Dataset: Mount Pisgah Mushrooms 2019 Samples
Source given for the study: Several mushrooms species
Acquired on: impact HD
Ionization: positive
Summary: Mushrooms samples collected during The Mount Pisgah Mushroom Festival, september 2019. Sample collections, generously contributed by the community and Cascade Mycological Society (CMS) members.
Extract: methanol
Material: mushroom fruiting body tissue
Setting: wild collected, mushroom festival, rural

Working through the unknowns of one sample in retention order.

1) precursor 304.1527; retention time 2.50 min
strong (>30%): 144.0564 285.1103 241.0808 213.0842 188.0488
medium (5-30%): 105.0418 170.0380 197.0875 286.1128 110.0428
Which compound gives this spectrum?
No formula scored well. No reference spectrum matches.

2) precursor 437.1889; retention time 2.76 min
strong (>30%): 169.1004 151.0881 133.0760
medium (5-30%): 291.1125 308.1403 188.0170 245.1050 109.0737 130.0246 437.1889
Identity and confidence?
By mass alone: 169.1004 C13H13+, 133.0760 C8H9N2+. No formula scored well. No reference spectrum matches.

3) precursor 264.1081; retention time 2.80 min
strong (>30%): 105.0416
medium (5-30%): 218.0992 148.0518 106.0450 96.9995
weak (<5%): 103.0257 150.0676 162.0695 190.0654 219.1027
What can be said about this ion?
Tentative formulas, best first: C10H18NO7+ (42% of fragment height). If right, neutral C10H17NO7, [M+H]+. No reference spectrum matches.

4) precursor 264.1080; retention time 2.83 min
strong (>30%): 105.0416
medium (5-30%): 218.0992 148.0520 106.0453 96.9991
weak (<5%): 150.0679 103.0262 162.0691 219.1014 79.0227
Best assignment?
Tentative formulas, best first: C10H18NO7+ (41% of fragment height). If right, neutral C10H17NO7, [M+H]+. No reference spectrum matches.

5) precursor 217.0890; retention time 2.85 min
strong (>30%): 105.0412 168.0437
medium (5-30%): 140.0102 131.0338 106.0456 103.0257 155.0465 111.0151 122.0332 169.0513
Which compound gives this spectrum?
No formula scored well. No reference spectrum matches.

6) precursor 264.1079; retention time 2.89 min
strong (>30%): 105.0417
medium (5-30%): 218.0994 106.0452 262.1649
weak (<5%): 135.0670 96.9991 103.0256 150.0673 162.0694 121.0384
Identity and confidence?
Tentative formulas, best first: C10H18NO7+ (41% of fragment height). If right, neutral C10H17NO7, [M+H]+. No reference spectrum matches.

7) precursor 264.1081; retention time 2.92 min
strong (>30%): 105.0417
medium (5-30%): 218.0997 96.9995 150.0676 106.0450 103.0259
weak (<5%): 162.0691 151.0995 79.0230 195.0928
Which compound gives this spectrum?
Tentative formulas, best first: C10H18NO7+ (40% of fragment height). If right, neutral C10H17NO7, [M+H]+. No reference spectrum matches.

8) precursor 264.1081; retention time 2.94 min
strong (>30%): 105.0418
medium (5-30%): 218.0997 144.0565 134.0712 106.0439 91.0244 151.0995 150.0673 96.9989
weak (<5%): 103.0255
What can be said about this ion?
Tentative formulas, best first: C10H18NO7+ (42% of fragment height). If right, neutral C10H17NO7, [M+H]+. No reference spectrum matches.

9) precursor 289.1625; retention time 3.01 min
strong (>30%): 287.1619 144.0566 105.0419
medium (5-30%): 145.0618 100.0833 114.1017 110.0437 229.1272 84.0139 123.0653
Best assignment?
No formula scored well. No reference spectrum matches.

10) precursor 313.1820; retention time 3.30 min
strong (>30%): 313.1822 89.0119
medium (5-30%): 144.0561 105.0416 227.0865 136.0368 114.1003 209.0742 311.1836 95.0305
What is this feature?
No formula scored well. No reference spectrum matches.

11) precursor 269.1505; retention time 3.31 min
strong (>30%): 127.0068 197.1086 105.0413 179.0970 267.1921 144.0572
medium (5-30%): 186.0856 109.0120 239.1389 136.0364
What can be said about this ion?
Mass differences fit CH2O to 239.1389. No formula scored well. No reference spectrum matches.

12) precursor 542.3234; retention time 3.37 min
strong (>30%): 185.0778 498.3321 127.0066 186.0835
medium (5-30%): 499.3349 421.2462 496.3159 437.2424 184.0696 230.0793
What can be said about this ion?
Mass differences fit CO2 to 498.3321, CH2O2 to 496.3159. No formula scored well. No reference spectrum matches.

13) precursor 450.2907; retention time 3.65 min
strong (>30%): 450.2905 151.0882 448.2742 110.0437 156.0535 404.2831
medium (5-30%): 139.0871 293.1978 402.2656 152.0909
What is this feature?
Mass differences fit CH2O2 to 404.2831. By mass alone: 139.0871 C7H11N2O+. No formula scored well. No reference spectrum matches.

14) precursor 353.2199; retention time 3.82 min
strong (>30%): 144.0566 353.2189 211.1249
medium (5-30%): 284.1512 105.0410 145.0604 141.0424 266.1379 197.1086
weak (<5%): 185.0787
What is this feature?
Best ion formula, uncertain: C20H30N2NaO2+. A better scan would help confirm this.
Peak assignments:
  m/z 141.0424 C7H6N2Na+
  m/z 266.1379 C15H19N2NaO+•
  m/z 353.2189 C20H30N2NaO2+ (precursor)

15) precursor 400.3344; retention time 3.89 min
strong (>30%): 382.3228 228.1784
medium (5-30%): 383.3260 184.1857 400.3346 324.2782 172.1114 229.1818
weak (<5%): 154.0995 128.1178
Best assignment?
Mass differences fit H2O to 382.3228. By mass alone: 172.1114 C12H14N+. No formula scored well. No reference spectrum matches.

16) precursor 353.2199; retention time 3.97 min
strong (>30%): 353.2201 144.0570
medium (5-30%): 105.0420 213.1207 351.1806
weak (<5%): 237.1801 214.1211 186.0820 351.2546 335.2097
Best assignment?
Best ion formula, uncertain: C20H30N2NaO2+. A better scan would help confirm this.
Peak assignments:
  m/z 105.0420 C4H6N2Na+
  m/z 335.2097 C20H28N2NaO+ loss of H2O
  m/z 353.2201 C20H30N2NaO2+ (precursor)

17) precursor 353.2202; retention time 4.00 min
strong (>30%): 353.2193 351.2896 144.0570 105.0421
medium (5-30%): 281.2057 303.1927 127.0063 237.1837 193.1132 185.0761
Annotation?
Best ion formula, uncertain: C20H30N2NaO2+. A better scan would help confirm this.

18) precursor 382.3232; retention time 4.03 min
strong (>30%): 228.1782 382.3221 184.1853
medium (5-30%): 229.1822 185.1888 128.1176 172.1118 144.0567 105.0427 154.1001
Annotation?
By mass alone: 172.1118 C12H14N+, 128.1176 C6H14N3+. No formula scored well. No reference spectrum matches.

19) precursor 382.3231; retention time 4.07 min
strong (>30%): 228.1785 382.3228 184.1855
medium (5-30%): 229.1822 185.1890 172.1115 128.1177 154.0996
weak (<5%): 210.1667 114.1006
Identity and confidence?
By mass alone: 172.1115 C12H14N+, 128.1177 C6H14N3+. No formula scored well. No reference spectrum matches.

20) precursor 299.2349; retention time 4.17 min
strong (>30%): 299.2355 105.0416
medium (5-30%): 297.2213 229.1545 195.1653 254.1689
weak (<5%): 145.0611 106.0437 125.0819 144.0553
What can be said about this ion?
No formula scored well. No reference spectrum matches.

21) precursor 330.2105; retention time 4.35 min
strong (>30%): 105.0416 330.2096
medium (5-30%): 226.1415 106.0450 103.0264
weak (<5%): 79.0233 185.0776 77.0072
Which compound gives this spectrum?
Tentative formulas, best first: C17H32NO3S+ (58% of fragment height). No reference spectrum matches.

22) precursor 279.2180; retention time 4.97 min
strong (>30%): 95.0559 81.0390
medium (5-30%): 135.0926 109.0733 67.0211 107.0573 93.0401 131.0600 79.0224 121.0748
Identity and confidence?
No formula scored well. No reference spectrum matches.

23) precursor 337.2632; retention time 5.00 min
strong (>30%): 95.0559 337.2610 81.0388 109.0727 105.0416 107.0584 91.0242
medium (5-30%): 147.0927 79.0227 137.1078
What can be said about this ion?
By mass alone: 137.1078 C8H13N2+. No formula scored well. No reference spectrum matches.

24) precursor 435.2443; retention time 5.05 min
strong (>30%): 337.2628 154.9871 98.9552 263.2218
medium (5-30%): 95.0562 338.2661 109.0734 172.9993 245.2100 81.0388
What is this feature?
No formula scored well. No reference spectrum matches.

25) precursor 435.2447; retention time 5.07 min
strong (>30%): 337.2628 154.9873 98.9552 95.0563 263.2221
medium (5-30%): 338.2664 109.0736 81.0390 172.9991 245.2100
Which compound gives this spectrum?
No formula scored well. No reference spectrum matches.

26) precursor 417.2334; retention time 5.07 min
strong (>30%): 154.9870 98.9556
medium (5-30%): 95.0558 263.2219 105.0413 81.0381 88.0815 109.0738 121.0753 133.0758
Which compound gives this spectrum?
By mass alone: 133.0758 C8H9N2+, 121.0753 C7H9N2+. No formula scored well. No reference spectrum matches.

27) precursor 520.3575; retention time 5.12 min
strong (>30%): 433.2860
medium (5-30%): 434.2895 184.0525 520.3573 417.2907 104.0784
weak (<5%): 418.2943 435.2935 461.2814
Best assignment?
Tentative formulas, best first: C29H50N3O3S+ (69% of fragment height). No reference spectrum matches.

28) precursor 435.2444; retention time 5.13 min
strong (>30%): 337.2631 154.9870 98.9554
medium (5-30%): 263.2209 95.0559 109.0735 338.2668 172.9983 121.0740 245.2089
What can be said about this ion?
No formula scored well. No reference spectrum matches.

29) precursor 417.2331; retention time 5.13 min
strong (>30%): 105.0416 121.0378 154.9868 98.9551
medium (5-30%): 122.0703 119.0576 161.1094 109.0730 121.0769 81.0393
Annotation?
No formula scored well. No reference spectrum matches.

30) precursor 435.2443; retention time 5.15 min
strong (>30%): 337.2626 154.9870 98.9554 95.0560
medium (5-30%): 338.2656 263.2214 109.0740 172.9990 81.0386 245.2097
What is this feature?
No formula scored well. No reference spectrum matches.

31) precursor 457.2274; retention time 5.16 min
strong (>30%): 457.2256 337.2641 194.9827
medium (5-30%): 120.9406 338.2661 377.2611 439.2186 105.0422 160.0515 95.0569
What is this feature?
Mass differences fit HPO3 to 377.2611. No formula scored well. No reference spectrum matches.

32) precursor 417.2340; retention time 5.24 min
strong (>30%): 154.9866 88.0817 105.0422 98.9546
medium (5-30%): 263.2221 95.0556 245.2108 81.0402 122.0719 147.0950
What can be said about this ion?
No formula scored well. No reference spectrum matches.

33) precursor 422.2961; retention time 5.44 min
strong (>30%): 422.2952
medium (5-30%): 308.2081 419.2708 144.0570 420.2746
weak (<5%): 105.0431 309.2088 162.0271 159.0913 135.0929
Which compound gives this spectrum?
By mass alone: 159.0913 C10H11N2+. Possible markers: 159.0913 (tryptophan immonium). No formula scored well. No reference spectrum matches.

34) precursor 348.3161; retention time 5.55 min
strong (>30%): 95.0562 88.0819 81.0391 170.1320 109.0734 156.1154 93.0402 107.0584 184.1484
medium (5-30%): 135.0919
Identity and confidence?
By mass alone: 135.0919 C8H11N2+. No formula scored well. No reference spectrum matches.
